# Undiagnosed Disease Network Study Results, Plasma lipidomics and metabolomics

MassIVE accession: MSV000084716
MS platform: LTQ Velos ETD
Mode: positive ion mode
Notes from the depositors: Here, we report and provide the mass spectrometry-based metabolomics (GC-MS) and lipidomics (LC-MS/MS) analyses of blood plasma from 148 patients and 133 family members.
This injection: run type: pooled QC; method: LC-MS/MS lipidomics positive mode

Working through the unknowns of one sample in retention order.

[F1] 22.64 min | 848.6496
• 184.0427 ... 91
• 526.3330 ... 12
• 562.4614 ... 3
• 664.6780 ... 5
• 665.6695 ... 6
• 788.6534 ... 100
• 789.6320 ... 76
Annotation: Ion formula probably C50H91NO7P+. This scan alone may not settle the call.

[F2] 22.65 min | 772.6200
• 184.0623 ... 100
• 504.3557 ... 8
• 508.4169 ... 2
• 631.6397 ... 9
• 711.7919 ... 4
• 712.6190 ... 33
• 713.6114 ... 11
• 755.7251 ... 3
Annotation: Ion formula probably C44H87NO7P+. This scan alone may not settle the call. Some main peaks are unassigned, so the spectrum may be mixed.

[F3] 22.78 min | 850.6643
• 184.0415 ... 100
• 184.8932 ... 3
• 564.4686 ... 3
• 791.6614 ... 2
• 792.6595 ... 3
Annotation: Composition C50H93NO7P+; not identified further. This scan alone may not settle the call. Some main peaks are unassigned, so the spectrum may be mixed.

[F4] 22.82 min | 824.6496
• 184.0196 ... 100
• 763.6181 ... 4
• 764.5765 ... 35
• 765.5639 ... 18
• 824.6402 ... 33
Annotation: Ion formula probably C48H91NO7P+. This scan alone may not settle the call. Some main peaks are unassigned, so the spectrum may be mixed.

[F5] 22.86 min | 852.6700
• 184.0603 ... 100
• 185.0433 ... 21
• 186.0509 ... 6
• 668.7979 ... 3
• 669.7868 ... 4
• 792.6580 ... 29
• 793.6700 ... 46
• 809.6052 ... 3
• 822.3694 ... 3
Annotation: Ion formula probably C50H93NO7P+. The selected precursor is its M+2 isotope peak. Confidence 0.59.

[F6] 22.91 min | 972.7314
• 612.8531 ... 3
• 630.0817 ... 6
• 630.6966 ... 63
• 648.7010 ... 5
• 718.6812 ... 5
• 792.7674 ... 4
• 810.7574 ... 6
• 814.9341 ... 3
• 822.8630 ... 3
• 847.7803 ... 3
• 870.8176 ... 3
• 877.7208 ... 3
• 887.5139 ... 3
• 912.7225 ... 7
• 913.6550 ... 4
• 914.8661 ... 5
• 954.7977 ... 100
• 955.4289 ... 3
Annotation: Ion formula probably C54H102NO13+. This scan alone may not settle the call.

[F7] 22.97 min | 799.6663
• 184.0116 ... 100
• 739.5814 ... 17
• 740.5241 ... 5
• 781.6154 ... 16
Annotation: Ion formula probably C46H92N2O6P+. This scan alone may not settle the call.

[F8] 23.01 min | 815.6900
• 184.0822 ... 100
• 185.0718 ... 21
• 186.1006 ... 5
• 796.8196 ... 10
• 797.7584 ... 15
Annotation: Ion formula probably C47H94N2O6P+. The selected precursor is its M+2 isotope peak.

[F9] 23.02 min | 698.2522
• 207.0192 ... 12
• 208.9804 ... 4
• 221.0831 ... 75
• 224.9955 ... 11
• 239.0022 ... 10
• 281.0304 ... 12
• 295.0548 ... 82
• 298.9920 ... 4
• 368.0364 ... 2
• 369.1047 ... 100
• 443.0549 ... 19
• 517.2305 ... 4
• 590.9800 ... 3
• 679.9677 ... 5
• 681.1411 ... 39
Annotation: Reads as siloxane background ion. This scan alone may not settle the call. Confidence 0.93.

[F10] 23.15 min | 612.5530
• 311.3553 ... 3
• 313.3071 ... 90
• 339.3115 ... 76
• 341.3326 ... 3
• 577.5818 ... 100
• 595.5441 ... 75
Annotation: Ion formula probably C37H74NO5+. This scan alone may not settle the call.

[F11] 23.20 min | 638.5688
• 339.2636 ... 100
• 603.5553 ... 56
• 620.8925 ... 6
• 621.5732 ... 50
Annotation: Composition C39H76NO5+; not identified further. This scan alone may not settle the call.

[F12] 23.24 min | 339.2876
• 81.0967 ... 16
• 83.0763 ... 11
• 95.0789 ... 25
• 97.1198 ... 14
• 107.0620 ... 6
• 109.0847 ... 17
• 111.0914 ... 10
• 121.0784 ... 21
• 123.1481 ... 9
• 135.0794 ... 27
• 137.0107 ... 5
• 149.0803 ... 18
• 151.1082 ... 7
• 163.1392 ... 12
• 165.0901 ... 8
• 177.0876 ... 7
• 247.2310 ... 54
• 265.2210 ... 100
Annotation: Composition C21H39O3+; not identified further. This scan alone may not settle the call. Some main peaks are unassigned, so the spectrum may be mixed.

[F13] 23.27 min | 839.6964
• 184.0059 ... 100
• 655.6528 ... 3
• 656.5932 ... 2
• 778.6346 ... 14 [C46H87N2O5P+•]
• 779.6540 ... 77 [C47H90NO5P+•]
• 780.6251 ... 33 [C46H87NO6P+ (loss of C3H9N)]
• 809.8109 ... 3
• 821.6780 ... 23
Annotation: Ion formula probably C49H96N2O6P+. This scan alone may not settle the call. Confidence 0.79.

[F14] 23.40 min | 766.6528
• 236.1947 ... 3
• 264.2102 ... 70
• 340.3272 ... 3
• 574.5598 ... 5
• 586.5791 ... 100 [C36H76NO4+]
• 588.5706 ... 17 [C39H74NO2+]
• 604.5747 ... 30
• 641.6164 ... 3
Annotation: C46H88NO7+; most likely C46H89NO8 as [M+H-H2O]+. No structure assigned. This scan alone may not settle the call. Confidence 0.92.

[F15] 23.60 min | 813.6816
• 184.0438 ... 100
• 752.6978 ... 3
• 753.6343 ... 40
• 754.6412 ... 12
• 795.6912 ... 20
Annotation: C47H94N2O6P+; most likely C47H93N2O6P as [M+H]+. No structure assigned. Confidence 0.79.

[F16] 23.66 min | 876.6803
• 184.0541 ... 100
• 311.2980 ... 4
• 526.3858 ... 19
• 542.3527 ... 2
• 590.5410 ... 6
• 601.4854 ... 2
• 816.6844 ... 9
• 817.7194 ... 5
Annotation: Ion formula probably C52H95NO7P+. This scan alone may not settle the call. Some main peaks are unassigned, so the spectrum may be mixed.

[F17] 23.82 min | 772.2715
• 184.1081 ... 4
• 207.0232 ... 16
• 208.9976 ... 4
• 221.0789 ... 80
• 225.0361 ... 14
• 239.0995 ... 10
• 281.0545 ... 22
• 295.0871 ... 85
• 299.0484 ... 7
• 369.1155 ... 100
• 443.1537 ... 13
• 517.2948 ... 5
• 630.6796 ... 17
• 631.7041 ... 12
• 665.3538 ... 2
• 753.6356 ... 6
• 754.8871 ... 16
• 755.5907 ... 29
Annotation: Reads as siloxane background ion. This scan alone may not settle the call. Confidence 0.93.

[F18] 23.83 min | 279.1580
• 149.0232 ... 100 [C8H5O3+]
• 262.1805 ... 5
Annotation: C16H23O4+; most likely C16H22O4 as [M+H]+. No structure assigned. Likely class: Benzene and substituted derivatives. Confidence 0.80.
Candidates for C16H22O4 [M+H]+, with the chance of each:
  Dibutyl phthalate, CCCCOC(=O)c1ccccc1C(=O)OCCCC, p=27%
  Octyl hydrogen phthalate, CCCCCCCCOC(=O)c1ccccc1C(=O)O, p=7%
  Diisobutyl phthalate, CC(C)COC(=O)c1ccccc1C(=O)OCC(C)C, p=7%
  not listed, p=59%

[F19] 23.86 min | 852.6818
• 184.0079 ... 100
• 566.4929 ... 3
• 792.6422 ... 14 [C48H89O6P+•]
• 793.6298 ... 7
Annotation: Ion formula probably C50H95NO7P+. This scan alone may not settle the call. Confidence 0.79.

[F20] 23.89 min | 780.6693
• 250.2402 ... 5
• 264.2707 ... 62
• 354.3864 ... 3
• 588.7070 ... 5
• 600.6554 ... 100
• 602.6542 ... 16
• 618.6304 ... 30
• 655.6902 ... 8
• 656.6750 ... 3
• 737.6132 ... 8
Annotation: Probably HexCer 41:1;O2, C47H91NO8, as [M+H-H2O]+. Confidence 0.88.

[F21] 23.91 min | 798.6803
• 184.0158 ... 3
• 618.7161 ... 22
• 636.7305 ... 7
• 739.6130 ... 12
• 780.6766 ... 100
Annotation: Ion formula probably C47H92NO8+.

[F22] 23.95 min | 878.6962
• 184.0160 ... 100 [C7H7NO3P+]
• 592.4561 ... 4
• 694.6476 ... 2
• 695.7257 ... 3
• 817.6523 ... 6
• 818.6367 ... 64
• 819.6188 ... 32
• 820.7357 ... 4
Annotation: Probably PC O-44:5, C52H96NO7P, as [M+H]+. This scan alone may not settle the call. Confidence 0.73.

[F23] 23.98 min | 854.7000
• 184.0400 ... 100 [C11H6NO2+]
• 184.9637 ... 5
• 592.5151 ... 2
• 794.6550 ... 7
• 795.6537 ... 10 [C47H90NO6P+•]
Annotation: Ion formula probably C50H97NO7P+. This scan alone may not settle the call. Confidence 0.56.

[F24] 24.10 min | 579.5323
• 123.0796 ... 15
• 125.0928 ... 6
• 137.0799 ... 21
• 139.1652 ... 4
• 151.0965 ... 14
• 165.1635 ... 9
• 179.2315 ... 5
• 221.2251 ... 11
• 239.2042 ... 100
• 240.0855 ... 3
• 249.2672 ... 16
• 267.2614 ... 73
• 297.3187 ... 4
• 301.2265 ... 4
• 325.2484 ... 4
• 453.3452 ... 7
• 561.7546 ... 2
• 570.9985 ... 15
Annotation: Composition C37H71O4+; not identified further. This scan alone may not settle the call.

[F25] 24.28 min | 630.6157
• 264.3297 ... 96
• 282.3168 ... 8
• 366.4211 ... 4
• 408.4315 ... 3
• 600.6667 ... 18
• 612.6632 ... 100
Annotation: Ion formula probably C42H80NO2+. Another ion of the same compound would help confirm this. Some main peaks are unassigned, so the spectrum may be mixed.
